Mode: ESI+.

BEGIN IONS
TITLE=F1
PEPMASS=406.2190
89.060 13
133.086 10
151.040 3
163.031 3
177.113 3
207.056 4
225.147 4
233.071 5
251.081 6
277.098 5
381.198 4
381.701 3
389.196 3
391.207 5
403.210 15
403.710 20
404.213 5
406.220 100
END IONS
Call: Precursor loses NH3 to 389.196. Small ions: 89.060 C4H9O2+. Retention time: 3.6 min.

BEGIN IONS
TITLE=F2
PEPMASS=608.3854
89.060 23 C4H9O2+
133.087 37 C6H13O3+
177.113 17 C8H17O4+
267.158 100 C15H23O4+
268.161 13
309.170 5 C17H25O5+
363.141 4
365.138 11
365.193 7
367.175 6
367.210 7
591.360 9 C26H55O14+ (NH3 lost)
END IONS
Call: [M+NH4]+ of C26H54O14; best candidate, uncertain: HO-PEG13-OH, OCCOCCOCCOCCOCCOCCOCCOCCOCCOCCOCCOCCOCCO. Confidence 0.67. Retention time: 3.4 min.
Ranked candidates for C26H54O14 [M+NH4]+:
HO-PEG13-OH, OCCOCCOCCOCCOCCOCCOCCOCCOCCOCCOCCOCCOCCO, p=0.67
none of these, p=0.33

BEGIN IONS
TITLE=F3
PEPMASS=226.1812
70.065 18 C4H8N+
81.072 16 C6H9+
87.045 25 C4H7O2+
98.060 100 C5H8NO+
105.033 18 C7H5O+
116.071 43 C5H10NO2+
121.029 17
123.080 11 C8H11O+
133.103 12 C10H13+ (C3H11NO2 lost)
138.964 14
149.096 15 C10H13O+ (C3H11NO lost)
151.112 11 C10H15O+ (C3H9NO lost)
156.976 12
161.099 12
165.054 11
174.986 42
184.971 33
226.181 34 C13H24NO2+ precursor
END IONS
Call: Ion C13H24NO2+, likely [M+H]+ of C13H23NO2; structure open. Confidence 0.74. Retention time: 3.1 min.

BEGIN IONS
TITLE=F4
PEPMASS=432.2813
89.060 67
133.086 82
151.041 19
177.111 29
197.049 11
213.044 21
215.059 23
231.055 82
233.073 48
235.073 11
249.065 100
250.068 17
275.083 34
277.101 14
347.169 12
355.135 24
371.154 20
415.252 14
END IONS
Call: Tentative composition C18H42NO10+. Retention time: 3.0 min.

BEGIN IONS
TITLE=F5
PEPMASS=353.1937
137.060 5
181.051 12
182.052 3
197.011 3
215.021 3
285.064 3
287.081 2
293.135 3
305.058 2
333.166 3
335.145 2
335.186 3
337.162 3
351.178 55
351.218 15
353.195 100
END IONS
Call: Tentative composition C17H30NaO6+. This spectrum alone may not be enough to confirm it. Retention time: 3.3 min.

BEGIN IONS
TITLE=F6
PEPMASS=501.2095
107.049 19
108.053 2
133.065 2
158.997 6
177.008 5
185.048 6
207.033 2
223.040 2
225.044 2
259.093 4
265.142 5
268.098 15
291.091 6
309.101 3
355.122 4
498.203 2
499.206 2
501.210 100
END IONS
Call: Likely calcium adduct ion: CaC18H39NO12+. Confidence 0.57. Retention time: 3.6 min.

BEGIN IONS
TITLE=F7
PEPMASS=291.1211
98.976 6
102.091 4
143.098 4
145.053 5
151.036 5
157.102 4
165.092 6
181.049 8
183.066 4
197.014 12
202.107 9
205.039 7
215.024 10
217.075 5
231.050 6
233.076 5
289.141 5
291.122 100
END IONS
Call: Tentative composition C14H20NaO5+. A better scan would help confirm this. Retention time: 3.1 min.

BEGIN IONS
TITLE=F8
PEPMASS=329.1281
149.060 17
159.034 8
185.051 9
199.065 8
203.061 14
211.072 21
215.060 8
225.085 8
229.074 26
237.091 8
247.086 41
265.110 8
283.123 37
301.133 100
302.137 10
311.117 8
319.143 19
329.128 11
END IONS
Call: Reads as metal adduct ion. A better scan would help confirm this. Confidence 0.72. Retention time: 3.3 min.

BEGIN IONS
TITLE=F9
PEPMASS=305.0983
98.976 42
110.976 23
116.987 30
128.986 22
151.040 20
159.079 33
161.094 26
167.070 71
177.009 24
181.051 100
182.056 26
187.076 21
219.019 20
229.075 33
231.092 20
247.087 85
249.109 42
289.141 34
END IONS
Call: Likely calcium adduct ion: CaC11H23NO4S+. Confidence 0.57. Retention time: 3.2 min.

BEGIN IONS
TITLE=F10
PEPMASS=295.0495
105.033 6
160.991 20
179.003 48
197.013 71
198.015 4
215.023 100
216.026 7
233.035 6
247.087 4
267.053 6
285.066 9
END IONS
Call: Reads as metal adduct ion. Confidence 0.59. Retention time: 3.7 min.

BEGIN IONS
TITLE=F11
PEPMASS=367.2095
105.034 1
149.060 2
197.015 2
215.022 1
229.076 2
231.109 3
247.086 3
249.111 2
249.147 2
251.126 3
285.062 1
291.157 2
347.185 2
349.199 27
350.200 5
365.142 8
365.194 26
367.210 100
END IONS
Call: Tentative composition C18H32NaO6+. Retention time: 3.7 min.

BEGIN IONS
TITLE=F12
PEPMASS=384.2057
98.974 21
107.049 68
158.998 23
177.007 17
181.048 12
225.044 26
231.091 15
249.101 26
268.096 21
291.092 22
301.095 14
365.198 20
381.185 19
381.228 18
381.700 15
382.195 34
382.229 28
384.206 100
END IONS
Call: Unknown. Retention time: 3.6 min.

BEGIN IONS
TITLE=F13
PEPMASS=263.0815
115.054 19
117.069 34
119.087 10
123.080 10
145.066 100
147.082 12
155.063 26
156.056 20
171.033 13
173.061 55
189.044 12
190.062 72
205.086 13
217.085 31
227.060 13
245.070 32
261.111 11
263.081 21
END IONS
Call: Precursor loses H2O to 245.070, 2 H2O to 227.060. Retention time: 3.5 min.

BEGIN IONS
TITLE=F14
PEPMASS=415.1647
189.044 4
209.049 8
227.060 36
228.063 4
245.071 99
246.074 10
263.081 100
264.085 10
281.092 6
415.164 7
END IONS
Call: Formula candidates: C17H27N4O6S+ (100% of fragment height). Retention time: 3.5 min.

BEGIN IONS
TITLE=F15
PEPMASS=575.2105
167.070 1
181.050 1 C9H9O4+
249.113 12 C14H17O4+
250.116 3
251.121 1
261.114 1 C15H17O4+
265.142 1
307.154 2
337.106 3 C18H18NaO5+
363.131 2 C15H23O10+
365.138 2
440.158 2
443.167 2 C22H28NaO8+
477.142 1
495.154 6
496.158 2
560.183 1
575.210 100 C27H36NaO12+ precursor
END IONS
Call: Likely Lyoniside, COc1cc(C2c3c(cc(OC)c(O)c3OC)CC(CO)C2COC2OCC(O)C(O)C2O)cc(OC)c1O or a close isomer (C27H36O12, [M+Na]+). Confidence 0.79. Retention time: 3.2 min.
Ranked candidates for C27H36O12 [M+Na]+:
Lyoniside, COc1cc(C2c3c(cc(OC)c(O)c3OC)CC(CO)C2COC2OCC(O)C(O)C2O)cc(OC)c1O, p=0.25
COc1cc(C2c3c(cc(OC)c(OC4OCC(O)C(O)C4O)c3OC)CC(CO)C2CO)cc(OC)c1O, p=0.05
none of these, p=0.70

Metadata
Organism: Homo sapiens
Instrument: impact
Sample metadata: method: C18 reverse phase, positive ESI, Bruker Maxis Impact; extract: methanol-water (1:1); material: feces; clinical group: type 1 diabetes
Data set: SEED Grants - - Fecal
Keywords: GNPS, SEED Grants, Metabolomics, Fecal
